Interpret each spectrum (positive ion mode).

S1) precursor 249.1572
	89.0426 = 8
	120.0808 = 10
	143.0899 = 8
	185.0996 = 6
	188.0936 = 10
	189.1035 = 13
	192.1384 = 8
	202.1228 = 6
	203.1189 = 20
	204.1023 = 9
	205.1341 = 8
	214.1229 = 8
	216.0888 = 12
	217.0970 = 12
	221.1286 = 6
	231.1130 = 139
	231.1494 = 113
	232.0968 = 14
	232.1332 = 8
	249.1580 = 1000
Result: Ion formula C12H22N2NaO2+; adduct and structure open. This ion alone may not settle the call. tR 2.5 min.

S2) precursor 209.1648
	79.0545 = 72 C6H7+
	89.0603 = 430
	96.0813 = 1000 C6H10N+
	100.0763 = 76 C5H10NO+
	103.0757 = 116
	113.1077 = 316 C6H13N2+
	121.0645 = 62 C8H9O+
	121.1007 = 63 C9H13+
	133.0859 = 134
	135.0799 = 45
	149.0593 = 45
	149.0950 = 55
	150.0909 = 72
	163.1224 = 50
	164.0709 = 87
	164.1070 = 97 C10H14NO+
	167.0808 = 61
	177.1014 = 86
	181.0971 = 52
	191.1175 = 222
	192.1004 = 97
	209.1643 = 961 precursor
Result: Ion formula probably C12H21N2O+. This scan alone may not settle the call. (p = 0.87). tR 2.5 min.

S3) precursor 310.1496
	84.0814 = 140
	85.0291 = 223 C4H5O2+
	97.0290 = 814 C5H5O2+
	99.0447 = 195 C5H7O2+
	103.0396 = 232 C4H7O3+
	109.0290 = 261 C6H5O2+
	111.0448 = 168 C6H7O2+
	114.0917 = 259
	117.0550 = 278 C5H9O3+
	127.0395 = 855 C6H7O3+
	141.0548 = 158 C7H9O3+
	197.1292 = 177
	201.0767 = 267 C9H13O5+
	233.1023 = 136 C10H17O6+
	265.1207 = 177
	265.1555 = 180
	292.1222 = 130
	292.1576 = 185
	292.1921 = 191
	293.1150 = 356
	293.1502 = 529
	310.1454 = 1000
Result: Ion formula probably C12H24NO8+. (p = 0.82). tR 2.6 min.

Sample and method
Source given for the study: environmental samples
Mass spectrometer: Q Exactive
This injection: setting: California Current Ecosystem, open ocean; material: seawater dissolved organic matter; extract: solid-phase extraction, PPL cartridge
Project: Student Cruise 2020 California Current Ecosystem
